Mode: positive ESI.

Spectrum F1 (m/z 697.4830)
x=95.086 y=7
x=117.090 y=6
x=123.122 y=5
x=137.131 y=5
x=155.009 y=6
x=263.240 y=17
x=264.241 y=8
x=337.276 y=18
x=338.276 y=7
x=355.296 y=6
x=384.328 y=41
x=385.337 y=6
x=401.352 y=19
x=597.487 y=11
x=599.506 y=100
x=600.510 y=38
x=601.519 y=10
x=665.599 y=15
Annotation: Ion formula probably C39H70O8P+. RT 9.6 min.

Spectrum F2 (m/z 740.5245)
x=123.055 y=9
x=164.009 y=4
x=304.266 y=4
x=306.280 y=100 C20H36NO+
x=307.285 y=20
x=308.290 y=3
x=337.274 y=6 C21H37O3+
x=601.519 y=28 C39H69O4+
x=602.526 y=11
Annotation: [M+H]+ of C41H74NO8P; probably LNAPE 18:2/N-18:2, CCCCCC=CCC=CCCCCCCCC(=O)NCCOP(=O)(O)OCC(O)COC(=O)CCCCCCCC=CCC=CCCCCC or a near isomer. RT 9.5 min.
Possible structures for C41H74NO8P [M+H]+ (probability): 0.76 LNAPE 18:2/N-18:2, CCCCCC=CCC=CCCCCCCCC(=O)NCCOP(=O)(O)OCC(O)COC(=O)CCCCCCCC=CCC=CCCCCC; 0.24 something else

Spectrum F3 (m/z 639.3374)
x=95.086 y=4
x=151.000 y=4
x=215.017 y=6 C6H8NaO7+
x=257.028 y=100 C8H10NaO8+
x=258.031 y=9
x=267.269 y=11 C18H35O+
x=383.317 y=100 C23H43O4+
x=384.320 y=28
x=385.324 y=4
x=405.299 y=16 C23H42NaO4+
x=406.302 y=4
x=639.337 y=58 C31H52NaO12+ precursor
Annotation: [M+Na]+ of C31H52O12; a weak lead is CCCCCCCCCCCCCCCCCC(=O)OCC(COC(=O)C(OC(C)=O)C(OC(C)=O)C(=O)O)OC(C)=O or something close to it. RT 9.5 min.
Possible structures for C31H52O12 [M+Na]+ (probability): 0.63 CCCCCCCCCCCCCCCCCC(=O)OCC(COC(=O)C(OC(C)=O)C(OC(C)=O)C(=O)O)OC(C)=O; 0.03 CCCCCCCCCCCCCCCCCC(=O)OCC(COC(C)=O)OC(=O)C(OC(C)=O)C(OC(C)=O)C(=O)O (in silico); 0.34 something else

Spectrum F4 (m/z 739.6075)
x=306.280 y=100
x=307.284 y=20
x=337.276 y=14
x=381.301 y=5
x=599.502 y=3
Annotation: Ion formula probably C42H84NaO8+. A better scan would help confirm this. Some main peaks are unassigned, so the spectrum may be mixed. RT 9.2 min.

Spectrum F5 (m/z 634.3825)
x=95.086 y=3
x=109.103 y=4
x=117.055 y=3
x=159.065 y=5 C7H11O4+
x=213.040 y=10 C9H9O6+
x=231.052 y=5 C9H11O7+
x=257.027 y=51
x=267.270 y=9 C18H35O+
x=341.306 y=6 C21H41O3+
x=383.317 y=100 C23H43O4+
x=384.318 y=10
x=405.301 y=9 C25H41O4+
x=437.292 y=5 C25H41O6+
x=557.329 y=3
Annotation: C31H56NO12+; most likely C31H52O12 as [M+NH4]+. No structure assigned. RT 9.5 min.
Possible structures for C31H52O12 [M+NH4]+ (probability): 0.45 CCCCCCCCCCCCCCCCCC(=O)OCC(COC(=O)C(OC(C)=O)C(OC(C)=O)C(=O)O)OC(C)=O; 0.03 CCCCCCCCCCCCCCCCCC(=O)OCC(COC(C)=O)OC(=O)C(OC(C)=O)C(OC(C)=O)C(=O)O (in silico); 0.52 something else

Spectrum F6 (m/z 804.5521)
x=86.096 y=7 C5H12N+
x=146.982 y=75 C2H5NaO4P+
x=164.993 y=6 C2H7NaO5P+
x=184.074 y=53
x=185.076 y=3
x=263.241 y=5
x=465.240 y=6
x=502.330 y=4
x=599.506 y=26 C39H67O4+
x=600.506 y=10
x=621.488 y=65
x=622.490 y=30
x=623.494 y=6
x=745.480 y=61 C41H71NaO8P+ (C3H9N lost)
x=746.484 y=30
x=747.487 y=8
x=802.595 y=3
x=804.554 y=100 C44H80NNaO8P+ precursor
Annotation: A weak lead: PC 36:4, C44H80NO8P, [M+Na]+. RT 9.4 min.

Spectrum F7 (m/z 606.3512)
x=95.087 y=4
x=109.101 y=4 C8H13+
x=117.056 y=4 C5H9O3+
x=159.066 y=5 C7H11O4+
x=213.041 y=11 C9H9O6+
x=231.050 y=4
x=239.238 y=16 C16H31O+
x=257.028 y=33
x=313.274 y=8 C19H37O3+
x=355.286 y=100 C21H39O4+
x=356.289 y=15
x=377.266 y=5
x=409.258 y=6 C23H37O6+
x=529.301 y=3
Annotation: C29H52NO12+; most likely C29H48O12 as [M+NH4]+. No structure assigned. This ion alone may not settle the call. RT 9.0 min.

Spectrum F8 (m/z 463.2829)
x=131.043 y=1
x=337.273 y=2
x=355.224 y=34 C21H32NaO3+
x=356.229 y=8
x=463.285 y=100 C28H40NaO4+ precursor
Annotation: Tentatively Jiangxienone, CC(C)C(C)C=CC(C)C1CCC2C(=CC(=O)OC3(C)CCC=CC3=O)C(=O)CCC21C (C28H40O4, [M+Na]+). RT 9.0 min.
Possible structures for C28H40O4 [M+Na]+ (probability): 0.52 Jiangxienone, CC(C)C(C)C=CC(C)C1CCC2C(=CC(=O)OC3(C)CCC=CC3=O)C(=O)CCC21C; 0.04 CC(C)C(C)CCC(C)C1C=CC2C(=CC(=O)OC3(C)CCC=CC3=O)C(=O)CCC21C (in silico); 0.44 something else

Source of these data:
Source given for the study: food metagenome
MS platform: maXis
Run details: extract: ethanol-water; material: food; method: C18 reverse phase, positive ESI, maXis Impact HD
Project: GFOP - Food - Plate1-26;28
Accession: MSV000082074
